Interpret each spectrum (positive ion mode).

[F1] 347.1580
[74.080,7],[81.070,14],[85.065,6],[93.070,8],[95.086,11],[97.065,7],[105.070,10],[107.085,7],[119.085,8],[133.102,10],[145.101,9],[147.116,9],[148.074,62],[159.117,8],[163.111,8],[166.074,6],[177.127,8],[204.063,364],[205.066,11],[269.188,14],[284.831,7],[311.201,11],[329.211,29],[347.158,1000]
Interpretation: Best ion formula, uncertain: C16H24N2NaO5+. A better scan would help confirm this. Confidence 0.72. Retention 3.1 min.
Peak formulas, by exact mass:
- 148.074 = C7H11NNaO+ loss of C9H13NO4
- 204.063 = C9H11NNaO3+ loss of C7H13NO2
- 347.158 = precursor

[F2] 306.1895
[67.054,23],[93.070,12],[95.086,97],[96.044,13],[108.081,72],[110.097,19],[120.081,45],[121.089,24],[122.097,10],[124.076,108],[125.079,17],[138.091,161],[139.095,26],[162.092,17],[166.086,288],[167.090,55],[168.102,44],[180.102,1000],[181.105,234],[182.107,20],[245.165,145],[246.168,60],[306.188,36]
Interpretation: Best ion formula, uncertain: C17H25N2O3+. The selected precursor is its M+1 isotope peak. Confidence 0.62. Retention 3.2 min.

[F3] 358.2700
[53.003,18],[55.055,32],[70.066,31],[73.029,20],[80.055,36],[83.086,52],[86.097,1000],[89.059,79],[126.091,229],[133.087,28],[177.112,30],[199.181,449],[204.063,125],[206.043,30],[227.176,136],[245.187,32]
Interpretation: Ion C18H36N3O4+, likely [M+H]+ of C18H35N3O4; structure open. Confidence 0.98. Retention 3.2 min.
Candidates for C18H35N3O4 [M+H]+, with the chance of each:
- Leu-leu-leu, CC(C)CC(N)C(=O)NC(CC(C)C)C(=O)NC(CC(C)C)C(=O)O (0.17)
- other (0.83)
Peak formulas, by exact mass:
- 83.086 = C6H11+
- 86.097 = C5H12N+
- 126.091 = C7H12NO+
- 199.181 = C11H23N2O+ loss of C7H13NO3
- 227.176 = C12H23N2O2+ loss of C6H13NO2

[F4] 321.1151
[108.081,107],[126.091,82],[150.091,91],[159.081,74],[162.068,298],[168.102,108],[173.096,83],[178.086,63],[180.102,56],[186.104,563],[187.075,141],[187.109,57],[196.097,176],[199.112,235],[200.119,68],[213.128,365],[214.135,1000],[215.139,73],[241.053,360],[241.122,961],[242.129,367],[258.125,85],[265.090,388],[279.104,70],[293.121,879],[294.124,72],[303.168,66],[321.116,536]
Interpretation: Neutral losses: CO to 293.121. By mass alone: 126.091 C7H12NO+, 108.081 C7H10N+. Ranked ion formulas (unconfirmed): C17H21O4S+ (score 0.45, explains 75%). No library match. Retention 3.3 min.

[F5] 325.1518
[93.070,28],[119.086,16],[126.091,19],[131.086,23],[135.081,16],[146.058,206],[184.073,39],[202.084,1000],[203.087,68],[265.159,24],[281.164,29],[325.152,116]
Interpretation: Ion C17H22N2NaO3+, likely [M+Na]+ of C17H22N2O3; structure open. Confidence 0.72. Retention 3.2 min.
Peak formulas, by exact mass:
- 146.058 = C7H9NNaO+ loss of C10H13NO2
- 202.084 = C10H13NNaO2+ loss of C7H9NO
- 325.152 = precursor

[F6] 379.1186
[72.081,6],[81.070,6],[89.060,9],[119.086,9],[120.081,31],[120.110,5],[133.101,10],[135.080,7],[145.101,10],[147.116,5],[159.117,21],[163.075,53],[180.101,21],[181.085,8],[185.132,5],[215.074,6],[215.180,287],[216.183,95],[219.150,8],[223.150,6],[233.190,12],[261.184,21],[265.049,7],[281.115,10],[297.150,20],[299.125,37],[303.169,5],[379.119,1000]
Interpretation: By mass alone: 159.117 C12H15+, 120.081 C8H10N+. Formula: undetermined. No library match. Retention 3.3 min.

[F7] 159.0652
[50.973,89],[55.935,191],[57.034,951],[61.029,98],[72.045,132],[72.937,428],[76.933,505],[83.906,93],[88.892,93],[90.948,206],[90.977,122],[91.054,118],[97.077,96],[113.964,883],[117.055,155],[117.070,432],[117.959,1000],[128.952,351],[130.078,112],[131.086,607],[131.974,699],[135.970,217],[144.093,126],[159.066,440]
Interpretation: Best ion formula, uncertain: C7H11O4+. A better scan would help confirm this. Much of the strong signal is not assigned to this ion. Retention 3.2 min.

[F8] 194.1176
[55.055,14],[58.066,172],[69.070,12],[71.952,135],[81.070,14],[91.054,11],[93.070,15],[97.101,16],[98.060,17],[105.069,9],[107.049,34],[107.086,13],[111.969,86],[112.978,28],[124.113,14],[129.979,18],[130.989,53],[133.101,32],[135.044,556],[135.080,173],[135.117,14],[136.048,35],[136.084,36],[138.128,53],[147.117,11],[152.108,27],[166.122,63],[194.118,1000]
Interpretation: [M]+ of C11H16NO2; a weak lead is (4-carboxyphenyl)methyl-trimethylazanium, C[N+](C)(C)Cc1ccc(C(=O)O)cc1 or something close to it. Confidence 0.51. Retention 3.2 min.
Candidates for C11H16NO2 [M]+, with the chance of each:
- (4-carboxyphenyl)methyl-trimethylazanium, C[N+](C)(C)Cc1ccc(C(=O)O)cc1 (0.44)
- (3-carboxyphenyl)methyl-trimethylazanium, C[N+](C)(C)Cc1cccc(C(=O)O)c1 (0.06)
- other (0.50)
Peak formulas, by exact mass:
- 58.066 = C3H8N+ loss of C8H8O2
- 107.049 = C7H7O+ loss of C4H9NO
- 133.101 = C10H13+ loss of CH3NO2
- 135.044 = C8H7O2+ loss of C3H9N
- 135.080 = C9H11O+ loss of C2H5NO
- 138.128 = C9H16N+ loss of C2O2
- 152.108 = C9H14NO+ loss of C2H2O
- 166.122 = C10H16NO+ loss of CO
- 194.118 = precursor

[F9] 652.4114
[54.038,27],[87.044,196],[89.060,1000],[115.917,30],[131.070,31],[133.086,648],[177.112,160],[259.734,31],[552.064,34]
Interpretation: [M+NH4]+ of C28H58O15, probably HO-PEG14-OH, OCCOCCOCCOCCOCCOCCOCCOCCOCCOCCOCCOCCOCCOCCO. Likely class: Organooxygen compounds. Confidence 0.86. Retention 3.1 min.
Candidates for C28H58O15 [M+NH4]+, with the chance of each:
- HO-PEG14-OH, OCCOCCOCCOCCOCCOCCOCCOCCOCCOCCOCCOCCOCCOCCO (0.86)
- other (0.14)
Peak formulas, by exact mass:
- 87.044 = C4H7O2+
- 89.060 = C4H9O2+
- 133.086 = C6H13O3+
- 177.112 = C8H17O4+

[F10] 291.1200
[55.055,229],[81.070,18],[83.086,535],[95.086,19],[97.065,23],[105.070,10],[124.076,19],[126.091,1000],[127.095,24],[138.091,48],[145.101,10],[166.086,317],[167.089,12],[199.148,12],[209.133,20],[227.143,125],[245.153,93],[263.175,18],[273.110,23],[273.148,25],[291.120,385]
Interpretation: The ion is C14H20NaO5+. A better scan would help confirm this. Much of the strong signal is not assigned to this ion. Retention 3.3 min.

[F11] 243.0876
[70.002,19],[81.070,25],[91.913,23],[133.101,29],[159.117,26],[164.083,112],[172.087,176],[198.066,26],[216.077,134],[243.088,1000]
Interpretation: [M+H]+ of C12H10N4O2; best candidate, uncertain: lumichrome, Cc1cc2nc3[nH]c(=O)[nH]c(=O)c3nc2cc1C. Likely class: Pteridines and derivatives. Confidence 0.56. Retention 3.2 min.
Candidates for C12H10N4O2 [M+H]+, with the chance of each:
- lumichrome, Cc1cc2nc3[nH]c(=O)[nH]c(=O)c3nc2cc1C (0.56)
- 9,10-dimethylbenzo[g]pteridine-2,4-dione, Cc1cccc2nc3c(=O)[nH]c(=O)nc-3n(C)c12 (0.14)
- Cc1nc2[nH]c(=O)[nH]c2cc1-c1cc[nH]c(=O)c1 (0.03)
- other (0.27)
Peak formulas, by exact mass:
- 172.087 = C10H10N3+ loss of C2HNO2
- 198.066 = C11H8N3O+ loss of CH3NO
- 216.077 = C11H10N3O2+ loss of HCN
- 243.088 = precursor

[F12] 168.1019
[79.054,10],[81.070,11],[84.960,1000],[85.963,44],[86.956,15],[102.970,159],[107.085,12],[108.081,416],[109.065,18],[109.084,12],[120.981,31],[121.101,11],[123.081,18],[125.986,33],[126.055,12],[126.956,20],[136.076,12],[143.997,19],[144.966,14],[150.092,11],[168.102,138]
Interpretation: Best ion formula, uncertain: C9H14NO2+. Much of the strong signal is not assigned to this ion. Retention 3.1 min.

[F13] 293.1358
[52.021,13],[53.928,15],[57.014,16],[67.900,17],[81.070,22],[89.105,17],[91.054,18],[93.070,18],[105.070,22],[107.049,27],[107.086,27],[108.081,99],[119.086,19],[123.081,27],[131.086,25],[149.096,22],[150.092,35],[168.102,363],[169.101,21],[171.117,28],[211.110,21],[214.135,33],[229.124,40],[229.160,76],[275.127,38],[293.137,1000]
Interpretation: By mass alone: 169.101 C13H13+, 168.102 C9H14NO2+, 150.092 C9H12NO+, 149.096 C10H13O+, 131.086 C10H11+, 119.086 C9H11+, 108.081 C7H10N+, 107.086 C8H11+, 107.049 C7H7O+, 105.070 C8H9+, 81.070 C6H9+. Formula: undetermined. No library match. Retention 3.2 min.

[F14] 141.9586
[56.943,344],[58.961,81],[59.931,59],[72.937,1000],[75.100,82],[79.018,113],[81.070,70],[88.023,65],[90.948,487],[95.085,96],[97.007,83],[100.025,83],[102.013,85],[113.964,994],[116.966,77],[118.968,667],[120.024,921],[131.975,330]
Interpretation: Reads as inorganic or metal-containing ion. Confidence 0.80. Retention 3.1 min.

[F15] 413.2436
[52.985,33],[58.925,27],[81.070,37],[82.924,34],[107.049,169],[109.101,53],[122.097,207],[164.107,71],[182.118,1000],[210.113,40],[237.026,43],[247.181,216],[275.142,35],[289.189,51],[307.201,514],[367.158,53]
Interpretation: Best ion formula, uncertain: C24H33N2O4+. Confidence 0.79. Retention 3.2 min.
Peak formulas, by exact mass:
- 107.049 = C7H7O+
- 109.101 = C8H13+
- 122.097 = C8H12N+
- 164.107 = C10H14NO+
- 182.118 = C10H16NO2+
- 210.113 = C11H16NO3+
- 247.181 = C15H23N2O+ loss of C9H10O3
- 307.201 = C17H27N2O3+ loss of C7H6O

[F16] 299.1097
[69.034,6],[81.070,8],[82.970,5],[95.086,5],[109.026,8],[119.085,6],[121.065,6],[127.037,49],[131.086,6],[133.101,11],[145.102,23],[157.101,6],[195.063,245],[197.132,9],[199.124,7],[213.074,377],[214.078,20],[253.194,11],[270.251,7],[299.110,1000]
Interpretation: [M+Na]+ of C12H20O7, probably 3R-[3R-(3R-Hydroxybutyryloxy)-butyryloxy)buteric acid, CC(O)CC(=O)OC(C)CC(=O)OC(C)CC(=O)O. Confidence 0.70. Retention 3.1 min.
Candidates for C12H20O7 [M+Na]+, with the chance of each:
- 3R-[3R-(3R-Hydroxybutyryloxy)-butyryloxy)buteric acid, CC(O)CC(=O)OC(C)CC(=O)OC(C)CC(=O)O (0.70)
- other (0.30)
Peak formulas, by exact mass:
- 127.037 = C4H8NaO3+ loss of C8H12O4
- 145.102 = C11H13+ loss of CH7NaO7
- 195.063 = C8H12NaO4+ loss of C4H8O3
- 213.074 = C8H14NaO5+ loss of C4H6O2
- 299.110 = precursor

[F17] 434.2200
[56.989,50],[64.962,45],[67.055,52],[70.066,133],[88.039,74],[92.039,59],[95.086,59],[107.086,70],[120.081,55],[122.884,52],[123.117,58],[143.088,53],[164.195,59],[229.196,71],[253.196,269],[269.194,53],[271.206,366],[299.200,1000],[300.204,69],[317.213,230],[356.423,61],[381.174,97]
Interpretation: By mass alone: 123.117 C9H15+, 120.081 C8H10N+, 107.086 C8H11+, 95.086 C7H11+, 88.039 C3H6NO2+, 70.066 C4H8N+. Formula: undetermined. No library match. Retention 3.3 min.

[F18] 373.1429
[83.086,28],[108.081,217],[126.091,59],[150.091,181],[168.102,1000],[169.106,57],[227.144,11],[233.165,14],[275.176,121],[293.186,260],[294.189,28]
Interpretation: Neutral losses: SO3 to 293.186. Ranked ion formulas (unconfirmed): C16H25N2O6S+ (score 0.66, explains 86%). The first would be C16H24N2O6S as [M+H]+. Assuming C16H25N2O6S+: fragments: 293.186 C16H25N2O3+, 275.176 C16H23N2O2+, 168.102 C9H14NO2+, 150.091 C9H12NO+, 126.091 C7H12NO+, 108.081 C7H10N+. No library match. Retention 3.1 min.

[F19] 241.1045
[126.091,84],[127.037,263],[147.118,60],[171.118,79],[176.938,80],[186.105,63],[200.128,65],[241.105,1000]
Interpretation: Best ion formula, uncertain: C10H18NaO5+. A better scan would help confirm this. Retention 3.3 min.

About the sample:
Sample origin: Rattus norvegicus
Acquired on: Q Exactive
Preparation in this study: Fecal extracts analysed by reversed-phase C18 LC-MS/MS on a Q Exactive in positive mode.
Treatment: prebiotic diet
Material: feces
Setting: chronic disruption of rhythms
Study: ONR Primary - Rat - fecal
